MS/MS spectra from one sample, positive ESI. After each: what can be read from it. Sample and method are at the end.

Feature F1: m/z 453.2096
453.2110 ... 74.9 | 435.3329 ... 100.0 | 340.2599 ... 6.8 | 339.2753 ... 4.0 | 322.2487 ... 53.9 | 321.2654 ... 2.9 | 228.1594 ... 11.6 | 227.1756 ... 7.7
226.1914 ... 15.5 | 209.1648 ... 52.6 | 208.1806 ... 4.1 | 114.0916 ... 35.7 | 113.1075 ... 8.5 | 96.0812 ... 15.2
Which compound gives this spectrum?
Low-mass fragments fit 114.0916 C6H12NO+, 113.1075 C6H13N2+, 96.0812 C6H10N+. Formula: undetermined. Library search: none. tR 266 s.

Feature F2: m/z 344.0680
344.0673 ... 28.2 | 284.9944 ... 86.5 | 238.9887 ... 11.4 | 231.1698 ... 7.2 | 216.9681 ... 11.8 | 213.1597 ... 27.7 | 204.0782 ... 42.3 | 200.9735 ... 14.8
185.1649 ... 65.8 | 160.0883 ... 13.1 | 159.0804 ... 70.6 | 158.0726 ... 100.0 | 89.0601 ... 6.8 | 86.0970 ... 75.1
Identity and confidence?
Probably not a sample metabolite as such: calcium adduct ion, CaC9H22NO8S+. tR 269 s.

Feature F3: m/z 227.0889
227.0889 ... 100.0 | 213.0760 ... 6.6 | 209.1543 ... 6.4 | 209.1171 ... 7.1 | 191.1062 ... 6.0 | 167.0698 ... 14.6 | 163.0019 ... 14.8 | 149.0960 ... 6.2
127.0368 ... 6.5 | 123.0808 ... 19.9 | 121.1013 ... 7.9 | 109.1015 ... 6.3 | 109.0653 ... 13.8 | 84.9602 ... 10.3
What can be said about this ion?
C9H16NaO5+; most likely C9H16O5 as [M+Na]+. No structure assigned. Another ion of the same compound would help confirm this. tR 269 s.
Peak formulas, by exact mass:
  227.0889 C9H16NaO5+ precursor
  167.0698 C9H11O3+ (loss of H5NaO2)
  127.0368 C4H8NaO3+ (loss of C5H8O2)
  123.0808 C8H11O+ (loss of CH5NaO4)
  109.1015 C8H13+ (loss of CH3NaO5)
  109.0653 C7H9O+ (loss of C2H7NaO4)

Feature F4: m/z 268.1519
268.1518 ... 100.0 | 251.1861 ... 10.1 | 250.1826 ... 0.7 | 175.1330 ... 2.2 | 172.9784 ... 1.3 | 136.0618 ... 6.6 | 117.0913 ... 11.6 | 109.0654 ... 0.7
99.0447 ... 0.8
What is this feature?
Ion formula probably C12H23NNaO4+. Another ion of the same compound would help confirm this. tR 275 s.
Peak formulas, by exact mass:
  268.1518 C12H23NNaO4+ precursor
  175.1330 C9H19O3+ (loss of C3H4NNaO)
  136.0618 C4H10NO4+ (loss of C8H13Na)
  117.0913 C6H13O2+ (loss of C6H10NNaO2)
  109.0654 C7H9O+ (loss of C5H14NNaO3)
  99.0447 C5H7O2+ (loss of C7H16NNaO2)

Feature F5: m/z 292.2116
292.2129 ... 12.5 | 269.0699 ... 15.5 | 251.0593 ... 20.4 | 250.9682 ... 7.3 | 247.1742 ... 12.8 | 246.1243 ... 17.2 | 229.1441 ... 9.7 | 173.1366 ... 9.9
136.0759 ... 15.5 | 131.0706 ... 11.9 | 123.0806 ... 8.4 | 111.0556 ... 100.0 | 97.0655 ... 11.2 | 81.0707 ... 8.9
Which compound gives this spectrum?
Ion formula probably C14H30NO5+. Another ion of the same compound would help confirm this. Some main peaks are unassigned, so the spectrum may be mixed. tR 276 s.

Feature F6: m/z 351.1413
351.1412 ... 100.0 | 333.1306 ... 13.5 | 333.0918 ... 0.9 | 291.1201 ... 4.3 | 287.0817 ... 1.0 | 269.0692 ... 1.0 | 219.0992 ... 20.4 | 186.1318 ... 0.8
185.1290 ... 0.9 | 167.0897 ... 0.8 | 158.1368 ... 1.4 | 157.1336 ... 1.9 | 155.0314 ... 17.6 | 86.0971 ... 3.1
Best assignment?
Losses from the precursor: H2O to 333.1306, C2H4O2 to 291.1201, C5H8O4 to 219.0992. Formula candidates: C14H19N6O5+ 0.84. The first would be C14H18N6O5 as [M+H]+. Assuming C14H19N6O5+: main product ions: 333.1306 C14H17N6O4+, 291.1201 C12H15N6O3+, 219.0992 C9H11N6O+, 86.0971 C5H12N+. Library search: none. tR 278 s.

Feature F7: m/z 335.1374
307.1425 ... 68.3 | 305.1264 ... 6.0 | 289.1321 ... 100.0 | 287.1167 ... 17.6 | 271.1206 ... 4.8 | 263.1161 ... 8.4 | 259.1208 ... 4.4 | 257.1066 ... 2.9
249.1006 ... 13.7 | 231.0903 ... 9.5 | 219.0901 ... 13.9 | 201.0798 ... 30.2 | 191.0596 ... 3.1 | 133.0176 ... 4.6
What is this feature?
Reads as metal adduct ion. tR 281 s.

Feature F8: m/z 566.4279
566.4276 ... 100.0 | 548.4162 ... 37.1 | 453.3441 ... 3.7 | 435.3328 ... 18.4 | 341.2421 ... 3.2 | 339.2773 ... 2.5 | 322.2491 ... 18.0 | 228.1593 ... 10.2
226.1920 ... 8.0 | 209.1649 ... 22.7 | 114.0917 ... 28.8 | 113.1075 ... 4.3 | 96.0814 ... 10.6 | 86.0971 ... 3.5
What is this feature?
Ion formula probably C30H56N5O5+. tR 295 s.
Peak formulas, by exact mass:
  566.4276 C30H56N5O5+ precursor
  453.3441 C24H45N4O4+ (loss of C6H11NO)
  435.3328 C24H43N4O3+ (loss of C6H13NO2)
  339.2773 C18H35N4O2+
  322.2491 C18H32N3O2+
  228.1593 C12H22NO3+
  226.1920 C12H24N3O+
  209.1649 C12H21N2O+
  114.0917 C6H12NO+
  113.1075 C6H13N2+
  96.0814 C6H10N+
  86.0971 C5H12N+

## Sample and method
Sample origin: Pseudo-nitzschia antarctica
Mass spectrometer: Q Exactive
Study design: Non-targeted metabolomics of cell extracts from several Pseudo-nitzschia diatom species, compared with standards of domoic acid related compounds. The design compares species, with one extract per species.
This injection: material: cell extract; extract: 20% methanol; method: Q Exactive, positive mode, top5 DDA
Title: Pseudonitzschia Cell Extracts 191228
